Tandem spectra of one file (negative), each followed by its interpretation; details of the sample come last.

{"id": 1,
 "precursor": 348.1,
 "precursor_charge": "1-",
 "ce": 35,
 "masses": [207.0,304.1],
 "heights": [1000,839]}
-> Tentative composition C16H18N3O4S-. A better scan would help confirm this. Elutes at 45.4 min.

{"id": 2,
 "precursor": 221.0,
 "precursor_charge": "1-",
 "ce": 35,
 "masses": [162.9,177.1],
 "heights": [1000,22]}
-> The ion is C8H5Cl2O3-. The selected precursor is its M+2 isotope peak. Elutes at 45.3 min.

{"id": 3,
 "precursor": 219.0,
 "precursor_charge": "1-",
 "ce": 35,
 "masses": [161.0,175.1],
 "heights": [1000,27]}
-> The ion is C8H5Cl2O3-. A better scan would help confirm this. Elutes at 45.5 min.

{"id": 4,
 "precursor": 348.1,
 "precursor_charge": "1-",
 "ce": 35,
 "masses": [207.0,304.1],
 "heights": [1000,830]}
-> Tentatively Ampicillin, CC1(C)SC2C(NC(=O)C(N)c3ccccc3)C(=O)N2C1C(=O)O or a related isomer (C16H19N3O4S, [M-H]-). A better scan would help confirm this. Elutes at 45.3 min.
Chance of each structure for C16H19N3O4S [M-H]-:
- Ampicillin, CC1(C)SC2C(NC(=O)C(N)c3ccccc3)C(=O)N2C1C(=O)O (56%)
- CC1(C)SC2CN(NC(=O)Cc3ccccc3)C(=O)N2C1C(=O)O (6%)
- Penicillin T, CC1(C)SC2C(NC(=O)Cc3ccc(N)cc3)C(=O)N2C1C(=O)O (6%)
- cephradine, CC1=C(C(=O)O)N2C(=O)C(NC(=O)C(N)C3=CCC=CC3)C2SC1 (4%)
- something else (28%)

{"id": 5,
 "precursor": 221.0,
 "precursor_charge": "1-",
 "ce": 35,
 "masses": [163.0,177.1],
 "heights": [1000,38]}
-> The ion is C8H5Cl2O3-. The selected precursor is its M+2 isotope peak. Elutes at 45.5 min.

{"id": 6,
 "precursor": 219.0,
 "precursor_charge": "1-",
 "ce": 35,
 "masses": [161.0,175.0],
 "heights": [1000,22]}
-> Tentative composition C8H5Cl2O3-. Elutes at 45.3 min.

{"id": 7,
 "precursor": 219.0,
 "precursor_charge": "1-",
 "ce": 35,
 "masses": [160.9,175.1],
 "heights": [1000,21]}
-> Tentative composition C8H5Cl2O3-. A better scan would help confirm this. Elutes at 45.3 min.

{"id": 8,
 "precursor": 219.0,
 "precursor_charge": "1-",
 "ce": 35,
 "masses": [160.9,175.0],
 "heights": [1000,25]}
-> Tentative composition C8H5Cl2O3-. A better scan would help confirm this. Elutes at 45.5 min.

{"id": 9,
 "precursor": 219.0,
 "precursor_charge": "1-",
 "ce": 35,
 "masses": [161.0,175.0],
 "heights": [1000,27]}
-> The ion is C8H5Cl2O3-. A better scan would help confirm this. Elutes at 45.4 min.

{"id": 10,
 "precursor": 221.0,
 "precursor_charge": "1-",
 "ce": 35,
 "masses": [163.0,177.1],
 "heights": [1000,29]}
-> [M-H]- of C8H6Cl2O3; best candidate, uncertain: 2,4-Dichlorophenoxyacetic acid, O=C(O)COc1ccc(Cl)cc1Cl. The selected precursor is its M+2 isotope peak. Elutes at 45.5 min.

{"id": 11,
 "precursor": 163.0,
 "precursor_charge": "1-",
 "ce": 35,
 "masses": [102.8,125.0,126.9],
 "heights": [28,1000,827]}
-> Tentative composition C6H3Cl2O-. The selected precursor is its M+2 isotope peak. Elutes at 45.3 min.

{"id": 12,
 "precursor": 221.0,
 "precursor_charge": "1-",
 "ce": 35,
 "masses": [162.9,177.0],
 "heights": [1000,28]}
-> The ion is C8H5Cl2O3-. The selected precursor is its M+2 isotope peak. Elutes at 45.5 min.

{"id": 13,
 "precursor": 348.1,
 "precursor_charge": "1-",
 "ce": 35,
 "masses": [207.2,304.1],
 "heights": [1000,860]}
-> Tentative composition C16H18N3O4S-. A better scan would help confirm this. Elutes at 45.4 min.

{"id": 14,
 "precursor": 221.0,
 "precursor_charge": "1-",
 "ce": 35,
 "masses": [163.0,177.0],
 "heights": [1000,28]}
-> The ion is C8H5Cl2O3-. The selected precursor is its M+2 isotope peak. Elutes at 45.3 min.

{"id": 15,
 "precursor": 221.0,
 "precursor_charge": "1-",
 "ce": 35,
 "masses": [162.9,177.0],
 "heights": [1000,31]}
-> The ion is C8H5Cl2O3-. The selected precursor is its M+2 isotope peak. Elutes at 45.4 min.

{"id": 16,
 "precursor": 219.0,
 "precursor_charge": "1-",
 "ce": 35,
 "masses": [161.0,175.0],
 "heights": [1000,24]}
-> Tentatively 2,4-Dichlorophenoxyacetic acid, O=C(O)COc1ccc(Cl)cc1Cl or a related isomer (C8H6Cl2O3, [M-H]-). Likely class: Benzene and substituted derivatives. Elutes at 45.4 min.
Chance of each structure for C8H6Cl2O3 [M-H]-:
- 2,4-Dichlorophenoxyacetic acid, O=C(O)COc1ccc(Cl)cc1Cl (31%)
- something else (69%)

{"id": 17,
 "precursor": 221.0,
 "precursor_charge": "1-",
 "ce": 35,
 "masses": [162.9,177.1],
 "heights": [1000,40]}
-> [M-H]- of C8H6Cl2O3; best candidate, uncertain: 2,4-Dichlorophenoxyacetic acid, O=C(O)COc1ccc(Cl)cc1Cl. The selected precursor is its M+2 isotope peak. Elutes at 45.4 min.

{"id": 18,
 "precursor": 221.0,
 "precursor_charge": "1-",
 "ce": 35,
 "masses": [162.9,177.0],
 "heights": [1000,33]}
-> Tentative composition C8H5Cl2O3-. The selected precursor is its M+2 isotope peak. Elutes at 45.3 min.

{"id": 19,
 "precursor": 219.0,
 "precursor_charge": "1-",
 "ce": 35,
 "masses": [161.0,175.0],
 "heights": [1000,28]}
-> Tentative composition C8H5Cl2O3-. Elutes at 45.3 min.

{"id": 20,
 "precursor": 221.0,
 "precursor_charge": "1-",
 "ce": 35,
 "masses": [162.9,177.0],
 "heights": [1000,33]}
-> Tentative composition C8H5Cl2O3-. The selected precursor is its M+2 isotope peak. Elutes at 45.4 min.

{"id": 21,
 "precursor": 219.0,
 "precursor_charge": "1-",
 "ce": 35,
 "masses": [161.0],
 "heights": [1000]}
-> Tentative composition C8H5Cl2O3-. Elutes at 45.4 min.

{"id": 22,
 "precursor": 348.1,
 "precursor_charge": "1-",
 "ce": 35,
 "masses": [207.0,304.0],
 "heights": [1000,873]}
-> Tentatively Ampicillin, CC1(C)SC2C(NC(=O)C(N)c3ccccc3)C(=O)N2C1C(=O)O or a related isomer (C16H19N3O4S, [M-H]-). A better scan would help confirm this. Elutes at 45.4 min.
Chance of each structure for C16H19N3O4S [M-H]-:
- Ampicillin, CC1(C)SC2C(NC(=O)C(N)c3ccccc3)C(=O)N2C1C(=O)O (56%)
- CC1(C)SC2CN(NC(=O)Cc3ccccc3)C(=O)N2C1C(=O)O (6%)
- Penicillin T, CC1(C)SC2C(NC(=O)Cc3ccc(N)cc3)C(=O)N2C1C(=O)O (6%)
- cephradine, CC1=C(C(=O)O)N2C(=O)C(NC(=O)C(N)C3=CCC=CC3)C2SC1 (4%)
- something else (28%)

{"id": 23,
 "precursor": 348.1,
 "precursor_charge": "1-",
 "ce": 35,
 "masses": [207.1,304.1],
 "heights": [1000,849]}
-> Tentatively Ampicillin, CC1(C)SC2C(NC(=O)C(N)c3ccccc3)C(=O)N2C1C(=O)O or a related isomer (C16H19N3O4S, [M-H]-). A better scan would help confirm this. Elutes at 45.3 min.
Chance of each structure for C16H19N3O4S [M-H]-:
- Ampicillin, CC1(C)SC2C(NC(=O)C(N)c3ccccc3)C(=O)N2C1C(=O)O (56%)
- CC1(C)SC2CN(NC(=O)Cc3ccccc3)C(=O)N2C1C(=O)O (6%)
- Penicillin T, CC1(C)SC2C(NC(=O)Cc3ccc(N)cc3)C(=O)N2C1C(=O)O (6%)
- cephradine, CC1=C(C(=O)O)N2C(=O)C(NC(=O)C(N)C3=CCC=CC3)C2SC1 (4%)
- something else (28%)

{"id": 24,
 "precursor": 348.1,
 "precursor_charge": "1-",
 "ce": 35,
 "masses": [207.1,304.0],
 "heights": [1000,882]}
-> Tentatively Ampicillin, CC1(C)SC2C(NC(=O)C(N)c3ccccc3)C(=O)N2C1C(=O)O or a related isomer (C16H19N3O4S, [M-H]-). A better scan would help confirm this. Elutes at 45.4 min.
Chance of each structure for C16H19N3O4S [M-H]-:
- Ampicillin, CC1(C)SC2C(NC(=O)C(N)c3ccccc3)C(=O)N2C1C(=O)O (56%)
- CC1(C)SC2CN(NC(=O)Cc3ccccc3)C(=O)N2C1C(=O)O (6%)
- Penicillin T, CC1(C)SC2C(NC(=O)Cc3ccc(N)cc3)C(=O)N2C1C(=O)O (6%)
- cephradine, CC1=C(C(=O)O)N2C(=O)C(NC(=O)C(N)C3=CCC=CC3)C2SC1 (4%)
- something else (28%)

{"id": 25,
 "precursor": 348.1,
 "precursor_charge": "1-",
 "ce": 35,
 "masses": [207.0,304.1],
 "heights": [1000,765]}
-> Tentatively Ampicillin, CC1(C)SC2C(NC(=O)C(N)c3ccccc3)C(=O)N2C1C(=O)O or a related isomer (C16H19N3O4S, [M-H]-). A better scan would help confirm this. Elutes at 45.5 min.
Chance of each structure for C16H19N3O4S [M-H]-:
- Ampicillin, CC1(C)SC2C(NC(=O)C(N)c3ccccc3)C(=O)N2C1C(=O)O (56%)
- CC1(C)SC2CN(NC(=O)Cc3ccccc3)C(=O)N2C1C(=O)O (6%)
- Penicillin T, CC1(C)SC2C(NC(=O)Cc3ccc(N)cc3)C(=O)N2C1C(=O)O (6%)
- cephradine, CC1=C(C(=O)O)N2C(=O)C(NC(=O)C(N)C3=CCC=CC3)C2SC1 (4%)
- something else (28%)

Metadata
Listed for the study as a whole: Jatropha curcas, blank sample
Acquired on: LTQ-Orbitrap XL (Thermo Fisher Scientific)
Run details: tissue: fruit; isolate: KDRI2022_SE15_JC0004; dev stage: stage 4; organism: Jatropha curcas
Dataset: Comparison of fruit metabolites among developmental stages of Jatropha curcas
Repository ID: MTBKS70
